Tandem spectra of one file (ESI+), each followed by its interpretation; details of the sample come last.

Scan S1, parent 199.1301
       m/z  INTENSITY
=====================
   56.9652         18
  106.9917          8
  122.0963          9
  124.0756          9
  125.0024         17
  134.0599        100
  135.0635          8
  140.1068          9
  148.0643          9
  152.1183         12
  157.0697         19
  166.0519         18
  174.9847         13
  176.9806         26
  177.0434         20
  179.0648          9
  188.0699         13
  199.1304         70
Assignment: Low-mass fragments fit 124.0756 C7H10NO+, 122.0963 C8H12N+. RT = 138 s

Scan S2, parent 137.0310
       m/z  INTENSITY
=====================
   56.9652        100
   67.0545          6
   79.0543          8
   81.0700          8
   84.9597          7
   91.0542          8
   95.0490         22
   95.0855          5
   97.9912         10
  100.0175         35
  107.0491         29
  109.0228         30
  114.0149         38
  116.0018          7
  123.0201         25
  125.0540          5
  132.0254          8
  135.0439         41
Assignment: Low-mass fragments fit 91.0542 C7H7+. RT = 121 s

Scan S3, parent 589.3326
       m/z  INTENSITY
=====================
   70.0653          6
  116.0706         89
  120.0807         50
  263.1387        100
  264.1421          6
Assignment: Low-mass fragments fit 120.0807 C8H10N+, 116.0706 C5H10NO2+, 70.0653 C4H8N+. RT = 125 s

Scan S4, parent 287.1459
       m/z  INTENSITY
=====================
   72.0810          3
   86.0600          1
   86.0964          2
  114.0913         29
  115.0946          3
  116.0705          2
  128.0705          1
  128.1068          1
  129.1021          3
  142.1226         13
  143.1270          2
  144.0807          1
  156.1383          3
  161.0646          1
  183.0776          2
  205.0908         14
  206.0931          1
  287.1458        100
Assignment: Ion formula C12H24NaO6+; adduct and structure open. Another ion of the same compound would help confirm this. RT = 134 s

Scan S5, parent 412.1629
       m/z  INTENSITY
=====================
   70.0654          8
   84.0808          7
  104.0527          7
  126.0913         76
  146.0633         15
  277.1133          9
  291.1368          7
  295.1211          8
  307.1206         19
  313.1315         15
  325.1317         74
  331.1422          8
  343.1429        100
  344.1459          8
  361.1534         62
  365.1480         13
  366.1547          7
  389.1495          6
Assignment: Formula candidates: C16H30NO9S+ (score 0.88, explains 86%). Assuming C16H30NO9S+: main product ions: 343.1429 C13H27O8S+, 331.1422 C12H27O8S+, 325.1317 C13H25O7S+, 313.1315 C12H25O7S+, 307.1206 C13H23O6S+, 295.1211 C12H23O6S+, 146.0633 C6H12NOS+, 126.0913 C7H12NO+, 104.0527 C4H10NS+, 84.0808 C5H10N+, 70.0654 C4H8N+. RT = 135 s

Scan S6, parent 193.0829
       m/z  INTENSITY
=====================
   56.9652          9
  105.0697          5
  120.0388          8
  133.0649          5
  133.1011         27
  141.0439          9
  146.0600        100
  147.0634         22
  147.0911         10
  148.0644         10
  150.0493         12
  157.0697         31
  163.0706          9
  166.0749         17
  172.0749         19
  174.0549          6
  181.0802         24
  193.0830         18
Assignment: Ion formula C9H14NaO3+; adduct and structure open. Another ion of the same compound would help confirm this. Much of the strong signal is not assigned to this ion. RT = 135 s

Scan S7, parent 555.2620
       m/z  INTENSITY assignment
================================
  393.2092         41 C16H34NaO9+
  394.2130          3
  555.2621        100 C22H44NaO14+ (precursor)
Assignment: Likely formula C22H44O14 ([M+Na]+, ion C22H44NaO14+). RT = 136 s.
Structure candidates for C22H44O14 [M+Na]+, most likely first: OCCOCCOCCOCCOCCOCCOCCOCCOC1OC(CO)C(O)C(O)C1O (in silico) (18%) | not listed (82%)

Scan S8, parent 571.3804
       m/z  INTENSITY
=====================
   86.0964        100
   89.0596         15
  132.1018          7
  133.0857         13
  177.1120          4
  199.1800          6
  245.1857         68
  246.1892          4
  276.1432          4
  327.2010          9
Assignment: Low-mass fragments fit 132.1018 C6H14NO2+, 89.0596 C4H9O2+, 86.0964 C5H12N+. RT = 127 s

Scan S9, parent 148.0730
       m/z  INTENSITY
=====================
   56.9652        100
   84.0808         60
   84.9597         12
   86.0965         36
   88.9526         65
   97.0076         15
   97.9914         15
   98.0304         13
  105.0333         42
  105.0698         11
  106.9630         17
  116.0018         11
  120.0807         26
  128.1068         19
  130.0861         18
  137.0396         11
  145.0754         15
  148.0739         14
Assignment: Ion formula probably C7H11NNaO+. Another ion of the same compound would help confirm this. Much of the strong signal is not assigned to this ion. RT = 128 s

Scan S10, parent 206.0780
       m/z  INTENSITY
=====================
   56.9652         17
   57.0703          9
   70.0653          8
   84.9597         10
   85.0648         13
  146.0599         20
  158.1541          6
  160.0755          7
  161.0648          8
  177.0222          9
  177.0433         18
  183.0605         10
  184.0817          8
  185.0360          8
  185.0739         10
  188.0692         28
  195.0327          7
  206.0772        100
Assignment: Ion formula probably C9H13NNaO3+. Another ion of the same compound would help confirm this. RT = 129 s

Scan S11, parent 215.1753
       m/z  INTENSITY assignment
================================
   70.0654          7   C4H8N+
   84.9597          8
   86.0600          7 C4H8NO+ (*CNC(=O)CC)
   86.0964         76  C5H12N+
  128.1069          5 C7H14NO+ (*CCCCNC(=O)CC)
  142.1226         72 C8H16NO+ (*CCCCCNC(=O)CC)
  143.1260          3
  145.1335          5 C7H17N2O+ (C4H6O lost)
  158.9277          4
  159.1492        100 C8H19N2O+ (*NCCCCCNC(=O)CC)
  160.1528          4
  162.0929          4
  176.9382          6
  197.1649          3
  204.9332          3
  215.1752         26 C11H23N2O2+ (precursor)
Assignment: Likely N-[5-(propanoylamino)pentyl]propanamide, CCC(=O)NCCCCCNC(=O)CC (C11H22N2O2, [M+H]+). Class: Carboxylic acids and derivatives. RT = 122 s.
Structure candidates for C11H22N2O2 [M+H]+, most likely first: N-[5-(propanoylamino)pentyl]propanamide, CCC(=O)NCCCCCNC(=O)CC (74%) | not listed (26%)

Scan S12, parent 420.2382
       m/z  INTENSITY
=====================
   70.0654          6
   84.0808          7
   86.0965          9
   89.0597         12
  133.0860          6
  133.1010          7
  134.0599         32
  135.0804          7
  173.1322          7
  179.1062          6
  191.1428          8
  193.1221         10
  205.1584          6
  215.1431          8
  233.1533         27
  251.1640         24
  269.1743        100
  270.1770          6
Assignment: Formula candidates: C23H34NO6+ (score 0.76, explains 93%). Assuming C23H34NO6+: assigned ions: 269.1743 C15H25O4+, 251.1640 C15H23O3+, 233.1533 C15H21O2+, 215.1431 C15H19O+, 205.1584 C14H21O+, 193.1221 C12H17O2+, 191.1428 C13H19O+, 179.1062 C11H15O2+, 173.1322 C13H17+, 135.0804 C9H11O+, 133.1010 C10H13+. RT = 139 s

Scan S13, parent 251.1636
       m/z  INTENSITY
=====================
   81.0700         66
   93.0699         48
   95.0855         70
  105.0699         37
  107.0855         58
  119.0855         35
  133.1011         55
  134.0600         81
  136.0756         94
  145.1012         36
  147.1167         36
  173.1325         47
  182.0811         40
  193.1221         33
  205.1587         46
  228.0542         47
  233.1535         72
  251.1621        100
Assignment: Mass differences fit H2O to 233.1535, CH2O2 to 205.1587. Low-mass fragments fit 173.1325 C13H17+, 147.1167 C11H15+, 145.1012 C11H13+, 133.1011 C10H13+, 119.0855 C9H11+, 107.0855 C8H11+, 105.0699 C8H9+, 95.0855 C7H11+, 93.0699 C7H9+, 81.0700 C6H9+. RT = 137 s

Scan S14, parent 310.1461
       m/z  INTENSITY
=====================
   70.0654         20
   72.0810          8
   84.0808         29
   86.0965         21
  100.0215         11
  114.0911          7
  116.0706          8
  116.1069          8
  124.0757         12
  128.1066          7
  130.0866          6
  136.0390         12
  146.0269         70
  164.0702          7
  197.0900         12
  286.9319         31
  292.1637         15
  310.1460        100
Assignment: Low-mass fragments fit 130.0866 C6H12NO2+, 124.0757 C7H10NO+, 116.1069 C6H14NO+, 116.0706 C5H10NO2+, 86.0965 C5H12N+, 84.0808 C5H10N+, 72.0810 C4H10N+, 70.0654 C4H8N+. RT = 121 s

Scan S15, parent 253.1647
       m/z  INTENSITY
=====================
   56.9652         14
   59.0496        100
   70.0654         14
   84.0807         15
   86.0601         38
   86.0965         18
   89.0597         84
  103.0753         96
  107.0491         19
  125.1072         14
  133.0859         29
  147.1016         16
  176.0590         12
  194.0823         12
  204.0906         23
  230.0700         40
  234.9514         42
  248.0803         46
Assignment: Low-mass fragments fit 147.1016 C7H15O3+, 133.0859 C6H13O3+, 125.1072 C7H13N2+, 103.0753 C5H11O2+, 89.0597 C4H9O2+, 86.0965 C5H12N+, 86.0601 C4H8NO+, 84.0807 C5H10N+, 70.0654 C4H8N+, 59.0496 C3H7O+. RT = 120 s

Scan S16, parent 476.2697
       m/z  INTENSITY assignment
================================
   70.0653          8
   72.0810          7
   86.0965          4
   87.0442          7  C4H7O2+
   89.0597        100  C4H9O2+
  133.0858         70 C6H13O3+
  169.0969          6
  177.1120         17 C8H17O4+
  199.1303          9
  240.1130         11
  301.0723         33
  307.1211          4
  313.1316          4
  325.1320         14
  327.2010         65 C14H31O8+
  343.1422         15
  361.1533          5
  458.1815          5
Assignment: Likely formula C19H38O12 ([M+NH4]+, ion C19H42NO12+). RT = 137 s.
Structure candidates for C19H38O12 [M+NH4]+, most likely first: OCCOCCOCCOCCOCCOCCOCCOC1OCC(O)C(O)C1O (in silico) (14%) | OCCOCCOCCOCCOCCOCCOCCOC1OC(CO)C(O)C1O (in silico) (3%) | not listed (83%)

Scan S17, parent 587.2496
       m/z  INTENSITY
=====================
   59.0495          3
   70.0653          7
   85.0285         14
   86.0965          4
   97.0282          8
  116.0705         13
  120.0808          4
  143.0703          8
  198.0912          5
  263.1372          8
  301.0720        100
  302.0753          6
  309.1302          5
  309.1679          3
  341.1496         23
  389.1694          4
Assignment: Low-mass fragments fit 143.0703 C7H11O3+, 116.0705 C5H10NO2+, 85.0285 C4H5O2+, 70.0653 C4H8N+. RT = 139 s

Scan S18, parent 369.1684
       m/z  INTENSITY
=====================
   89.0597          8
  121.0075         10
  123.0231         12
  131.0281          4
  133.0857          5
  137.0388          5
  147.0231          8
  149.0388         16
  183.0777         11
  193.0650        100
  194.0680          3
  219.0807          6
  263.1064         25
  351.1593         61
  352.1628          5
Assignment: Formula candidates: C16H26N4O4P+ (score 0.48, explains 94%). Mass differences fit H2O to 351.1593. Low-mass fragments fit 89.0597 C4H9O2+. RT = 131 s

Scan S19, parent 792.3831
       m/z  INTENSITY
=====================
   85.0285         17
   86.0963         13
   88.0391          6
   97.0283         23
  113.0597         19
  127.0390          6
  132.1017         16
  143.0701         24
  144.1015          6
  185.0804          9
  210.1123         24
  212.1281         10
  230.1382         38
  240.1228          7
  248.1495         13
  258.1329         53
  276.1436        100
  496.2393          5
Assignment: Low-mass fragments fit 143.0701 C7H11O3+, 127.0390 C6H7O3+, 113.0597 C6H9O2+, 97.0283 C5H5O2+, 88.0391 C3H6NO2+, 86.0963 C5H12N+, 85.0285 C4H5O2+. RT = 121 s

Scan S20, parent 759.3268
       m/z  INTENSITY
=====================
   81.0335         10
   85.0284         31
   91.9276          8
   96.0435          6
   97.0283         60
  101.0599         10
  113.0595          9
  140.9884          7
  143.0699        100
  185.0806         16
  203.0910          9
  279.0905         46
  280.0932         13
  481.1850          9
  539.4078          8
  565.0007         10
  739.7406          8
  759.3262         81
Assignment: Formula candidates: C45H47N2O9+ (score 0.11, explains 77%). Low-mass fragments fit 101.0599 C5H9O2+, 97.0283 C5H5O2+, 85.0284 C4H5O2+, 81.0335 C5H5O+. RT = 137 s

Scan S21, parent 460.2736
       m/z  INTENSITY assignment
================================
   70.0654         28
   72.0811         14
   73.0287          5  C3H5O2+
   84.0809         16
   85.0286          6  C4H5O2+
   86.0965         58
   87.0439          6  C4H7O2+
   89.0596         97  C4H9O2+
   97.0284         10  C5H5O2+
  103.0390         10  C4H7O3+
  116.0703          9
  133.0858         61 C6H13O3+
  177.1119         25 C8H17O4+
  187.1079         27
  188.1114          5
  229.1544         10
  283.1744        100 C12H27O7+
  460.2719         15 C19H42NO11+ (precursor)
Assignment: Ion formula C19H42NO11+; adduct and structure open. Class: Carboxylic acids and derivatives. A better scan would help confirm this. RT = 121 s

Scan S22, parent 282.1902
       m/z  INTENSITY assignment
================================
   87.0441          3
   89.0597        100  C4H9O2+
  133.0858         37 C6H13O3+
  136.0756          6
  177.1120         20 C8H17O4+
  188.0705          5
  241.0319          9
  259.0418          5
  282.1904         26 C12H28NO6+ (precursor)
Assignment: Likely 18-Crown-6, C1COCCOCCOCCOCCOCCO1 (C12H24O6, [M+NH4]+). Class: Organooxygen compounds. RT = 129 s.
Structure candidates for C12H24O6 [M+NH4]+, most likely first: 18-Crown-6, C1COCCOCCOCCOCCOCCO1 (78%) | not listed (22%)

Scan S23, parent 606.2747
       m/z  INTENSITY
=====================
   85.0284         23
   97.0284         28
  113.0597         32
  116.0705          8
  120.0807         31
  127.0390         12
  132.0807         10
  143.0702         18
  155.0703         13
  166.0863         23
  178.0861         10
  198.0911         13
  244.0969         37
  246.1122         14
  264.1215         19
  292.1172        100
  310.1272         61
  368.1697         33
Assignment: Formula candidates: C27H44NO14+ (score 0.88, explains 100%). Assuming C27H44NO14+: fragment formulas: 368.1697 C18H26NO7+, 310.1272 C15H20NO6+, 292.1172 C15H18NO5+, 264.1215 C14H18NO4+, 246.1122 C14H16NO3+, 244.0969 C14H14NO3+, 198.0911 C13H12NO+, 178.0861 C10H12NO2+, 166.0863 C9H12NO2+, 155.0703 C8H11O3+, 143.0702 C7H11O3+, 127.0390 C6H7O3+, 113.0597 C6H9O2+, 97.0284 C5H5O2+, 85.0284 C4H5O2+. RT = 121 s

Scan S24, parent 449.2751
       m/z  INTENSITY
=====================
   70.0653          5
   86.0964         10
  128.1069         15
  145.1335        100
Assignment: Formula candidates: C23H37N4O5+ (score 0.29, explains 86%). Low-mass fragments fit 145.1335 C7H17N2O+, 128.1069 C7H14NO+, 86.0964 C5H12N+. RT = 135 s

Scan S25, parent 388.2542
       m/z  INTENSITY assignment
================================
   84.0808          4
   86.0965          4
   87.0441          5  C4H7O2+
   89.0597        100 C4H9O2+ (*CCOCCO)
  133.0858         66 C6H13O3+ (*CCOCCOCCO)
  177.1120         15 C8H17O4+ (*CCOCCOCCOCCO)
  298.1169          4
  327.2009         33 C14H31O8+ (*OCCOCCOCCOCCOCCOCCOCCO)
Assignment: Likely Octaethylene glycol, OCCOCCOCCOCCOCCOCCOCCOCCO (C16H34O9, [M+NH4]+). RT = 125 s.
Structure candidates for C16H34O9 [M+NH4]+, most likely first: Octaethylene glycol, OCCOCCOCCOCCOCCOCCOCCOCCO (87%) | not listed (13%)

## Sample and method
Sample origin: Homo sapiens
Instrument: Q Exactive
Study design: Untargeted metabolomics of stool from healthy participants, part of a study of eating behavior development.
Material: stool
Clinical group: healthy
Method: C18 RP-UHPLC, Q Exactive, positive mode
Extract: ethanol-water (9:1)
Dataset: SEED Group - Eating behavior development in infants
Keywords: Metabolomics
Repository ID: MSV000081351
